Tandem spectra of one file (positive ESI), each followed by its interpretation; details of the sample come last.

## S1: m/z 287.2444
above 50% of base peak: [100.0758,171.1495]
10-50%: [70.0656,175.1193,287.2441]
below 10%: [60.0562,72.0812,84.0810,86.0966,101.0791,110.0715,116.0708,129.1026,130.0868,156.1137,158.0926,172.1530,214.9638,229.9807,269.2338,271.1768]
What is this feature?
Likely N1,N12-Diacetylspermine, CC(=O)NCCCNCCCCNCCCNC(C)=O (C14H30N4O2, [M+H]+). Retention time: 0.3 min.
Assigned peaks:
  287.2441 C14H31N4O2+ precursor
  175.1193 C6H15N4O2+
  171.1495 C9H19N2O+ from *CCCCNCCCNC(C)=O
  110.0715 C5H8N3+
  100.0758 C5H10NO+ from *CCCNC(C)=O
  86.0966 C5H12N+
  84.0810 C5H10N+
  72.0812 C4H10N+
  70.0656 C4H8N+
Structure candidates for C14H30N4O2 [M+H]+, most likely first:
  0.72 N1,N12-Diacetylspermine, CC(=O)NCCCNCCCCNCCCNC(C)=O
  0.28 none of these

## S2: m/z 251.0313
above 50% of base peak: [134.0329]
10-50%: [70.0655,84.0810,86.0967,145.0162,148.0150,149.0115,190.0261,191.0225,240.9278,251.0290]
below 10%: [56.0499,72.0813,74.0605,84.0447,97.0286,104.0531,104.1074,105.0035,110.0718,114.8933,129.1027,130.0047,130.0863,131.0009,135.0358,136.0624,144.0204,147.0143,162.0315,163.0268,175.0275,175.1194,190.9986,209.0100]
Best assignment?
Low-mass fragments fit 84.0447 C4H6NO+. Retention time: 0.3 min.

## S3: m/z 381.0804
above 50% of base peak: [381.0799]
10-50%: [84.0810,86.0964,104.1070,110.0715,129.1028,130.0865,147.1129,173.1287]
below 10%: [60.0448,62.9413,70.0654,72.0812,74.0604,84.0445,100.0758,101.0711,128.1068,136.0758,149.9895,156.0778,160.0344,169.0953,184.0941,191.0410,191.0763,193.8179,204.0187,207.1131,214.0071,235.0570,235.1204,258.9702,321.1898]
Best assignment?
Likely inorganic or metal-containing ion. A better scan would help confirm this. Retention time: 0.3 min.

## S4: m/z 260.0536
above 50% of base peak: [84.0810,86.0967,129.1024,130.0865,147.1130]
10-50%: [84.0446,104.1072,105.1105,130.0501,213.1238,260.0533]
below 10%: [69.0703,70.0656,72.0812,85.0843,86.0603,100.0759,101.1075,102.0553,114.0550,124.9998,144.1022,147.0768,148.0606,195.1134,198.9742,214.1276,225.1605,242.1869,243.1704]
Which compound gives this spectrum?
Low-mass fragments fit 130.0501 C5H8NO3+, 104.1072 C5H14NO+, 84.0446 C4H6NO+, 70.0656 C4H8N+. Possible markers: 84.0446 (glutamate or glutamine fragment). Retention time: 0.3 min.

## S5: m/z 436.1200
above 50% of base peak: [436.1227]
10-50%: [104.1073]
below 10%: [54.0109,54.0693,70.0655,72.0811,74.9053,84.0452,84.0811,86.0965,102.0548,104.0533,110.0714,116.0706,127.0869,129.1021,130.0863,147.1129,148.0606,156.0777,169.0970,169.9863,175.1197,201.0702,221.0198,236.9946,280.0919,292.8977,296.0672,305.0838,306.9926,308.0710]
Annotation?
Low-mass fragments fit 147.1129 C6H15N2O2+, 130.0863 C6H12NO2+, 129.1021 C6H13N2O+, 127.0869 C6H11N2O+, 116.0706 C5H10NO2+, 110.0714 C5H8N3+, 104.1073 C5H14NO+, 102.0548 C4H8NO2+, 86.0965 C5H12N+, 84.0811 C5H10N+, 84.0452 C4H6NO+, 72.0811 C4H10N+, 70.0655 C4H8N+. Possible markers: 104.1073 (choline), 86.0965 (leucine or isoleucine immonium), 84.0811 (lysine or pipecolate immonium). Retention time: 0.3 min.

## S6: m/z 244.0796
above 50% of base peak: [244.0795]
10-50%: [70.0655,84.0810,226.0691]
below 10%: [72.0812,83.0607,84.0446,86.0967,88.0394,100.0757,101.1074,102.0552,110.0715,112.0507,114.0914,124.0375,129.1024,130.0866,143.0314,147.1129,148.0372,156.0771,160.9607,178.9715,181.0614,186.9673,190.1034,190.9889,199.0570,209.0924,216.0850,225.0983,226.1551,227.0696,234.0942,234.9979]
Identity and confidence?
Ion formula probably C8H15NNaO6+. Retention time: 0.3 min.
Assigned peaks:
  244.0795 C8H15NNaO6+ precursor
  226.0691 C8H13NNaO5+ loss of H2O
  216.0850 C7H15NNaO5+ loss of CO
  143.0314 C4H8NaO4+
  130.0866 C6H12NO2+
  124.0375 C4H7NNaO2+
  114.0914 C6H12NO+
  100.0757 C5H10NO+
  88.0394 C3H6NO2+
  86.0967 C5H12N+
  84.0810 C5H10N+
  84.0446 C4H6NO+
  72.0812 C4H10N+
  70.0655 C4H8N+
Structure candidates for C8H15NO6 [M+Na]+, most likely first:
  0.18 N-acetylglucosamine, CC(=O)NC1C(O)OC(CO)C(O)C1O
  0.13 CN(C=O)C1C(O)OC(CO)C(O)C1O
  0.12 N-Acetyl-D-Mannosamine, CC(=O)NC(C=O)C(O)C(O)C(O)CO
  0.57 none of these

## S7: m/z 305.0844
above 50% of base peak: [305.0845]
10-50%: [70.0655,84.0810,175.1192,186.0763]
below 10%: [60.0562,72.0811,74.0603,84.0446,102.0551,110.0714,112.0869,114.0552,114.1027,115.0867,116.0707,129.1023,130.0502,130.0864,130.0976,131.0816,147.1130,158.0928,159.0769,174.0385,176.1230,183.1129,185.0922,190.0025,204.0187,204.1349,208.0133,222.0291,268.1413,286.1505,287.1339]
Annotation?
Low-mass fragments fit 159.0769 C6H11N2O3+, 158.0928 C6H12N3O2+, 131.0816 C5H11N2O2+, 130.0976 C5H12N3O+, 130.0864 C6H12NO2+, 130.0502 C5H8NO3+, 116.0707 C5H10NO2+, 115.0867 C5H11N2O+, 114.1027 C5H12N3+, 114.0552 C5H8NO2+, 112.0869 C5H10N3+, 110.0714 C5H8N3+, 102.0551 C4H8NO2+, 84.0810 C5H10N+, 84.0446 C4H6NO+, 74.0603 C3H8NO+, 72.0811 C4H10N+, 70.0655 C4H8N+. Possible markers: 84.0810 (lysine or pipecolate immonium), 84.0446 (glutamate or glutamine fragment), 70.0655 (proline immonium). Retention time: 0.3 min.

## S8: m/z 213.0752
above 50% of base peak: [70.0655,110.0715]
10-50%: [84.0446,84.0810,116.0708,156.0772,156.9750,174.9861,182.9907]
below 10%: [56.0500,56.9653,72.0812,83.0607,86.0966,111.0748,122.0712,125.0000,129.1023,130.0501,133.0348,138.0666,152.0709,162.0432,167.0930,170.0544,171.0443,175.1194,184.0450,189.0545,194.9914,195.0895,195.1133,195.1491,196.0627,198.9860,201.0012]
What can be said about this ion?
[M+K]+ of C6H14N4O2; a weak lead is Arginine, NC(N)=NCCCC(N)C(=O)O or something close to it. Retention time: 0.3 min.
Assigned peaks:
  156.0772 C6H10N3O2+ loss of H4KN
  116.0708 C5H10NO2+ loss of CH4KN3
  110.0715 C5H8N3+
  86.0966 C5H12N+
  84.0810 C5H10N+
  84.0446 C4H6NO+
  83.0607 C4H7N2+
  72.0812 C4H10N+
  70.0655 C4H8N+
Structure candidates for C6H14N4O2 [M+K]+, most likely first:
  0.32 Arginine, NC(N)=NCCCC(N)C(=O)O
  0.68 none of these

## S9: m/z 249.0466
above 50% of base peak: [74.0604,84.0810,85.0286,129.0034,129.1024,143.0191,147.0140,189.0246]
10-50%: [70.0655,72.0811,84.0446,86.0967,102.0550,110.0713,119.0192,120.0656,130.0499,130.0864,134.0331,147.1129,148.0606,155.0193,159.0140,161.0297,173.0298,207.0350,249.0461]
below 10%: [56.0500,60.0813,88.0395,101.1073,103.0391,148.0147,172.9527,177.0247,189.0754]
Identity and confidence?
Neutral losses: C2H4O2 to 189.0246. Low-mass fragments fit 130.0499 C5H8NO3+, 103.0391 C4H7O3+, 102.0550 C4H8NO2+, 88.0395 C3H6NO2+, 85.0286 C4H5O2+, 84.0446 C4H6NO+, 74.0604 C3H8NO+, 56.0500 C3H6N+. Possible markers: 85.0286 (the acylcarnitine marker), 84.0446 (glutamate or glutamine fragment). Retention time: 0.3 min.

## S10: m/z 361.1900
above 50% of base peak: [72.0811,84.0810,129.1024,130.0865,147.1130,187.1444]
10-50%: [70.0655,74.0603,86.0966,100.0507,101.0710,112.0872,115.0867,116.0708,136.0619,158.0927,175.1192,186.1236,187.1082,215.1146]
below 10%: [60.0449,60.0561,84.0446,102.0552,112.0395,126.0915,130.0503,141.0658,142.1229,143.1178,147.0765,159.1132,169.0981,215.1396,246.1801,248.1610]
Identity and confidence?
Low-mass fragments fit 159.1132 C7H15N2O2+, 158.0927 C6H12N3O2+, 147.1130 C6H15N2O2+, 147.0765 C5H11N2O3+, 143.1178 C7H15N2O+, 142.1229 C8H16NO+, 141.0658 C6H9N2O2+, 136.0619 C5H6N5+, 130.0865 C6H12NO2+, 130.0503 C5H8NO3+, 129.1024 C6H13N2O+, 126.0915 C7H12NO+, 116.0708 C5H10NO2+, 115.0867 C5H11N2O+, 112.0872 C5H10N3+, 112.0395 C5H6NO2+, 102.0552 C4H8NO2+, 101.0710 C4H9N2O+, 100.0507 C3H6N3O+, 86.0966 C5H12N+, 84.0810 C5H10N+, 84.0446 C4H6NO+, 74.0603 C3H8NO+, 72.0811 C4H10N+, 70.0655 C4H8N+, 60.0449 C2H6NO+. Possible markers: 136.0619 (protonated adenine), 86.0966 (leucine or isoleucine immonium), 84.0810 (lysine or pipecolate immonium). Ranked ion formulas (unconfirmed): C15H29N4O4S+ (score 0.44, explains 95%). Retention time: 0.3 min.

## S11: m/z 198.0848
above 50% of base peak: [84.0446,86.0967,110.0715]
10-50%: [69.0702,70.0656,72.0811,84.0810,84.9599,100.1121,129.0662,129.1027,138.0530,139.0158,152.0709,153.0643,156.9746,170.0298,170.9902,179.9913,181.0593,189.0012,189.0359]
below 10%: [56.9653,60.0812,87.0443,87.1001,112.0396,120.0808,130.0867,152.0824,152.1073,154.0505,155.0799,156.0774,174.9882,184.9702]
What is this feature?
[M+Na]+ of C6H13N3O3; best candidate, uncertain: Citrulline, NC(=O)NCCCC(N)C(=O)O. Likely class: Carboxylic acids and derivatives. Retention time: 0.3 min.
Assigned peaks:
  181.0593 C6H10N2NaO3+ loss of NH3
  156.0774 C6H10N3O2+ loss of H3NaO
  155.0799 C5H12N2NaO2+ loss of HNCO
  153.0643 C5H10N2NaO2+ loss of CH3NO
  138.0530 C5H9NNaO2+ loss of CH4N2O
  130.0867 C6H12NO2+ loss of HN2NaO
  129.1027 C6H13N2O+ loss of NNaO2
  129.0662 C5H9N2O2+ loss of CH4NNaO
  112.0396 C5H6NO2+ loss of CH7N2NaO
  110.0715 C5H8N3+ loss of CH5NaO3
  87.0443 C4H7O2+
  86.0967 C5H12N+
  84.0810 C5H10N+
  84.0446 C4H6NO+
  72.0811 C4H10N+
  70.0656 C4H8N+
  69.0702 C5H9+
  60.0812 C3H10N+
Structure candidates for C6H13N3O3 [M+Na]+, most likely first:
  0.63 Citrulline, NC(=O)NCCCC(N)C(=O)O
  0.37 none of these

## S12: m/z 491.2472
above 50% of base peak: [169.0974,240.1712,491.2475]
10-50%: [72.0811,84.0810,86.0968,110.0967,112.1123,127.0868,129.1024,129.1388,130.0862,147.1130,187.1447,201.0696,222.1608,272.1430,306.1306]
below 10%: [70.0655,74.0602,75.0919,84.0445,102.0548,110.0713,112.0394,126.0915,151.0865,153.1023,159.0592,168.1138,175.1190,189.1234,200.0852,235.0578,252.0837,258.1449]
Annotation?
Low-mass fragments fit 169.0974 C8H13N2O2+, 153.1023 C8H13N2O+, 151.0865 C8H11N2O+, 147.1130 C6H15N2O2+, 130.0862 C6H12NO2+, 129.1388 C7H17N2+, 129.1024 C6H13N2O+, 127.0868 C6H11N2O+, 126.0915 C7H12NO+, 112.1123 C7H14N+, 110.0967 C7H12N+, 102.0548 C4H8NO2+, 86.0968 C5H12N+, 84.0810 C5H10N+, 75.0919 C3H11N2+, 72.0811 C4H10N+, 70.0655 C4H8N+. Possible markers: 84.0810 (lysine or pipecolate immonium). Ranked ion formulas (unconfirmed): C28H35N4O2S+ (score 0.16, explains 100%). Retention time: 0.3 min.

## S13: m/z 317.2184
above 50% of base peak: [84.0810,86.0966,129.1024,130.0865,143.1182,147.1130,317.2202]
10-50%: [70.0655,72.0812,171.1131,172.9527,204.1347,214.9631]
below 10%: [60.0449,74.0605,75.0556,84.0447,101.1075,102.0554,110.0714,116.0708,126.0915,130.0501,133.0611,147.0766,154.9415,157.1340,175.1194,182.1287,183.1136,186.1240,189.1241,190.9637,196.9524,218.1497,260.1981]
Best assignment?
[M+H]+ of C14H28N4O4; a weak lead is isoleucylglycyllysine, CCC(C)C(N)C(=O)NCC(=O)NC(CCCCN)C(=O)O or something close to it. Retention time: 0.3 min.
Assigned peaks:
  317.2202 C14H29N4O4+ precursor
  218.1497 C9H20N3O3+ loss of C5H9NO
  204.1347 C8H18N3O3+
  189.1241 C8H17N2O3+
  186.1240 C8H16N3O2+
  183.1136 C9H15N2O2+
  182.1287 C9H16N3O+
  175.1194 C6H15N4O2+
  171.1131 C8H15N2O2+
  147.1130 C6H15N2O2+
  147.0766 C5H11N2O3+
  143.1182 C7H15N2O+
  133.0611 C4H9N2O3+
  130.0865 C6H12NO2+
  130.0501 C5H8NO3+
  129.1024 C6H13N2O+
  126.0915 C7H12NO+
  101.1075 C5H13N2+
  86.0966 C5H12N+
  84.0810 C5H10N+
  84.0447 C4H6NO+
  75.0556 C2H7N2O+
  72.0812 C4H10N+
  70.0655 C4H8N+
Structure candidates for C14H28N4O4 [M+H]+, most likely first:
  0.09 leucylglycyllysine, CC(C)CC(N)C(=O)NCC(=O)NC(CCCCN)C(=O)O
  0.07 isoleucylglycyllysine, CCC(C)C(N)C(=O)NCC(=O)NC(CCCCN)C(=O)O
  0.04 glycylisoleucyllysine, CCC(C)C(NC(=O)CN)C(=O)NC(CCCCN)C(=O)O
  0.80 none of these

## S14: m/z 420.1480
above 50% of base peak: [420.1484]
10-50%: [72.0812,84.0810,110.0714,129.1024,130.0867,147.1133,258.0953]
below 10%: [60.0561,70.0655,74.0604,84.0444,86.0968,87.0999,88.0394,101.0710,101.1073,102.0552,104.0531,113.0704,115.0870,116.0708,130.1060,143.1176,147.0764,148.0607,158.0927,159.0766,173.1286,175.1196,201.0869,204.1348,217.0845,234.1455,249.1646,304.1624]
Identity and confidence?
Neutral losses: C6H10O5 to 258.0953. Low-mass fragments fit 173.1286 C8H17N2O2+, 159.0766 C6H11N2O3+, 158.0927 C6H12N3O2+, 148.0607 C5H10NO4+, 147.1133 C6H15N2O2+, 147.0764 C5H11N2O3+, 130.0867 C6H12NO2+, 129.1024 C6H13N2O+, 116.0708 C5H10NO2+, 115.0870 C5H11N2O+, 110.0714 C5H8N3+, 102.0552 C4H8NO2+, 101.1073 C5H13N2+, 101.0710 C4H9N2O+, 88.0394 C3H6NO2+, 86.0968 C5H12N+, 84.0810 C5H10N+, 84.0444 C4H6NO+, 74.0604 C3H8NO+, 72.0812 C4H10N+, 70.0655 C4H8N+. Possible markers: 110.0714 (histidine immonium), 86.0968 (leucine or isoleucine immonium), 84.0810 (lysine or pipecolate immonium). Retention time: 0.3 min.

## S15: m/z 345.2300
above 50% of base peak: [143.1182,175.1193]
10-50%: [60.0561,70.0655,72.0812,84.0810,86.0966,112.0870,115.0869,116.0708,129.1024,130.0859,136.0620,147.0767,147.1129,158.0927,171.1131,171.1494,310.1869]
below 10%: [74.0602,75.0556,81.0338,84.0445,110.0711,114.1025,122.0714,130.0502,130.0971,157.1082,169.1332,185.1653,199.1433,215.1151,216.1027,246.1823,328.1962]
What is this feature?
Low-mass fragments fit 171.1494 C9H19N2O+, 171.1131 C8H15N2O2+, 158.0927 C6H12N3O2+, 147.1129 C6H15N2O2+, 143.1182 C7H15N2O+, 136.0620 C5H6N5+, 130.0971 C5H12N3O+, 130.0502 C5H8NO3+, 129.1024 C6H13N2O+, 122.0714 C6H8N3+, 116.0708 C5H10NO2+, 115.0869 C5H11N2O+, 112.0870 C5H10N3+, 86.0966 C5H12N+, 84.0810 C5H10N+, 84.0445 C4H6NO+, 81.0338 C5H5O+, 75.0556 C2H7N2O+, 72.0812 C4H10N+, 70.0655 C4H8N+. Possible markers: 136.0620 (protonated adenine), 86.0966 (leucine or isoleucine immonium), 84.0810 (lysine or pipecolate immonium). Retention time: 0.4 min.

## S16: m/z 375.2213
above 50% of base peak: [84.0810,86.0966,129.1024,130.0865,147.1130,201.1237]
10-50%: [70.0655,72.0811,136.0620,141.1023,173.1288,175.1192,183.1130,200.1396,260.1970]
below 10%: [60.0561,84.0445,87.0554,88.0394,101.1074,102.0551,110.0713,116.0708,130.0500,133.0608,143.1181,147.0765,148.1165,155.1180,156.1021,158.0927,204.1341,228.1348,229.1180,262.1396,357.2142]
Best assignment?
Low-mass fragments fit 173.1288 C8H17N2O2+, 158.0927 C6H12N3O2+, 156.1021 C8H14NO2+, 155.1180 C8H15N2O+, 147.1130 C6H15N2O2+, 147.0765 C5H11N2O3+, 143.1181 C7H15N2O+, 141.1023 C7H13N2O+, 136.0620 C5H6N5+, 130.0865 C6H12NO2+, 129.1024 C6H13N2O+, 116.0708 C5H10NO2+, 110.0713 C5H8N3+, 102.0551 C4H8NO2+, 88.0394 C3H6NO2+, 86.0966 C5H12N+, 84.0810 C5H10N+, 84.0445 C4H6NO+, 72.0811 C4H10N+, 70.0655 C4H8N+. Possible markers: 86.0966 (leucine or isoleucine immonium), 84.0810 (lysine or pipecolate immonium). Retention time: 0.4 min.

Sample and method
Source: Mus musculus
MS platform: Q Exactive
Sample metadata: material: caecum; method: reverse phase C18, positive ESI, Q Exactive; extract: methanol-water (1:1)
Dataset: ABX 3D Mouse Plates 1-16
Accession: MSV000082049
